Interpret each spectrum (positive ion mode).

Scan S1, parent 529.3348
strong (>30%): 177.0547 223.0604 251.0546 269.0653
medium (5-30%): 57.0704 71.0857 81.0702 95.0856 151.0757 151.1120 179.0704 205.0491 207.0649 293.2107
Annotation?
Tentative composition C28H49O9+. Another ion of the same compound would help confirm this. (p = 0.72). Eluted at 314 s.
Peak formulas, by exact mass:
- 57.0704 C4H9+
- 71.0857 C5H11+
- 81.0702 C6H9+
- 95.0856 C7H11+
- 151.0757 C9H11O2+
- 151.1120 C10H15O+
- 177.0547 C10H9O3+
- 179.0704 C10H11O3+
- 205.0491 C11H9O4+
- 207.0649 C11H11O4+
- 223.0604 C11H11O5+
- 251.0546 C12H11O6+
- 269.0653 C12H13O7+
- 293.2107 C18H29O3+

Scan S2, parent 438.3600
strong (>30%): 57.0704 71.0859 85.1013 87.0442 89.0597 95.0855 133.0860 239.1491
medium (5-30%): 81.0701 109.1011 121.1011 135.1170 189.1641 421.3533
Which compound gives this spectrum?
Composition C26H48NO4+; not identified further. This scan alone may not settle the call. (p = 0.93). Eluted at 314 s.
Peak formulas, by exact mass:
- 57.0704 C4H9+
- 71.0859 C5H11+
- 81.0701 C6H9+
- 85.1013 C6H13+
- 87.0442 C4H7O2+
- 95.0855 C7H11+
- 109.1011 C8H13+
- 121.1011 C9H13+
- 135.1170 C10H15+
- 189.1641 C14H21+
- 421.3533 C26H47NO3+•

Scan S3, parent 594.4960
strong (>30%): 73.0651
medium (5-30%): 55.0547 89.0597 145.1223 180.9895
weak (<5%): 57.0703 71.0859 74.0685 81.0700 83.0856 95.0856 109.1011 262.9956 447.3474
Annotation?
Tentative composition C32H68NO8+. (p = 0.52). Eluted at 314 s.
Chance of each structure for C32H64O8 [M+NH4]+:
- 1,6,11,16,21,26,31,36-octaoxacyclotetracontane, C1CCOCCCCOCCCCOCCCCOCCCCOCCCCOCCCCOCCCCOC1 (0.32)
- not listed (0.68)
Peak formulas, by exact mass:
- 55.0547 C4H7+
- 57.0703 C4H9+
- 73.0651 C4H9O+
- 145.1223 C8H17O2+

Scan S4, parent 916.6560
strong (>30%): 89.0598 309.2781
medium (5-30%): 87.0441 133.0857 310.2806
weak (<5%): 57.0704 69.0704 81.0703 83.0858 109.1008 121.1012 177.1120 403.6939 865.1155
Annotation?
[M+NH4]+ of C46H90O16; probably CCCCCCCCC=CCCCCCCCC(=O)OCCOCCOCCOCCOCCOCCOCCOCCOCCOCCOCCOCCOCCOCCO or a near isomer. (p = 0.73). Eluted at 314 s.
Chance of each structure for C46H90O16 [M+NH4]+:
- CCCCCCCCC=CCCCCCCCC(=O)OCCOCCOCCOCCOCCOCCOCCOCCOCCOCCOCCOCCOCCOCCO (0.73)
- not listed (0.27)
Peak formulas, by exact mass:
- 87.0441 C4H7O2+
- 89.0598 C4H9O2+
- 133.0857 C6H13O3+
- 309.2781 C20H37O2+

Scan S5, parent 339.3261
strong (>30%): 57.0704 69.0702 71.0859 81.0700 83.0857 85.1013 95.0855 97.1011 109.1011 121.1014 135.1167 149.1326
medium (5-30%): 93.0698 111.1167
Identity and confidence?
Tentatively 8-hydroxydocosanoic acid, CCCCCCCCCCCCCCC(O)CCCCCCC(=O)O or a related isomer (C22H44O3, [M+H-H2O]+). Class: Fatty Acyls. (p = 0.51). Eluted at 315 s.
Peak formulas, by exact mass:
- 57.0704 C4H9+
- 69.0702 C5H9+
- 71.0859 C5H11+
- 81.0700 C6H9+
- 83.0857 C6H11+
- 85.1013 C6H13+
- 93.0698 C7H9+
- 95.0855 C7H11+
- 97.1011 C7H13+
- 109.1011 C8H13+
- 111.1167 C8H15+
- 121.1014 C9H13+
- 135.1167 C10H15+
- 149.1326 C11H17+ loss of C11H26O2

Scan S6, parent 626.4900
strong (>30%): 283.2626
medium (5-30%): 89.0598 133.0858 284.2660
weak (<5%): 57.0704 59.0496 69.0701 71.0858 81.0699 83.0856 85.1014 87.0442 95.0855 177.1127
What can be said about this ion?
[M+NH4]+ of C32H64O10; probably CCCCCCCCCCCCCCCC(=O)OCCOCCOCCOCCOCCOCCOCCOCCO or a near isomer. Class: Fatty Acyls. (p = 0.77). Eluted at 315 s.
Chance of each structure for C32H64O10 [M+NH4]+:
- CCCCCCCCCCCCCCCC(=O)OCCOCCOCCOCCOCCOCCOCCOCCO (0.77)
- not listed (0.23)
Peak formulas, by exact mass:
- 57.0704 C4H9+
- 71.0858 C5H11+
- 87.0442 C4H7O2+
- 89.0598 C4H9O2+
- 95.0855 C7H11+
- 133.0858 C6H13O3+
- 283.2626 C18H35O2+

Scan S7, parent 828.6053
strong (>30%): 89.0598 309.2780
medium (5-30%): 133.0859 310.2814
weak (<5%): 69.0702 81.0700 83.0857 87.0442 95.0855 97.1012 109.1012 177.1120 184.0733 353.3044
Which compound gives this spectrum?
Tentatively CCCCCCCCC=CCCCCCCCC(=O)OCCOCCOCCOCCOCCOCCOCCOCCOCCOCCOCCOCCO or a related isomer (C42H82O14, [M+NH4]+). (p = 0.69). Eluted at 315 s.
Chance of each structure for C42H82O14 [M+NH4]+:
- CCCCCCCCC=CCCCCCCCC(=O)OCCOCCOCCOCCOCCOCCOCCOCCOCCOCCOCCOCCO (0.69)
- not listed (0.31)
Peak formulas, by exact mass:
- 87.0442 C4H7O2+
- 89.0598 C4H9O2+
- 133.0859 C6H13O3+
- 177.1120 C8H17O4+
- 309.2780 C20H37O2+

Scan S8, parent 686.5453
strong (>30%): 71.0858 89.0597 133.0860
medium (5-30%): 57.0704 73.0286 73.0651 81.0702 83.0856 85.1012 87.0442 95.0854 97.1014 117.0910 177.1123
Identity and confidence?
Tentatively CCCCCCCCCCCCCCCOCCOCCOCCOCCOCCOCCOCCOCCOCCOCCO or a related isomer (C35H72O11, [M+NH4]+). This scan alone may not settle the call. (p = 0.56). Eluted at 316 s.
Chance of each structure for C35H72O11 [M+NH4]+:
- CCCCCCCCCCCCCCCOCCOCCOCCOCCOCCOCCOCCOCCOCCOCCO (0.56)
- not listed (0.44)
Peak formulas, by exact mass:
- 57.0704 C4H9+
- 71.0858 C5H11+
- 73.0286 C3H5O2+
- 73.0651 C4H9O+
- 81.0702 C6H9+
- 83.0856 C6H11+
- 85.1012 C6H13+
- 87.0442 C4H7O2+
- 89.0597 C4H9O2+
- 95.0854 C7H11+
- 97.1014 C7H13+
- 117.0910 C6H13O2+
- 133.0860 C6H13O3+
- 177.1123 C8H17O4+

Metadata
Species: Homo sapiens
Instrument: Q Exactive
Study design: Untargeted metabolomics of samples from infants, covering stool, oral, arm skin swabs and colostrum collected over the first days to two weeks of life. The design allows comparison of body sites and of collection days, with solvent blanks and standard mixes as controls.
This injection: material: oral cavity swab; method: C18 reverse phase, positive ESI, Q Exactive; extract: ethanol-water (9:1); time: day 6
Tags: SEED, untargeted metabolomics, fecal
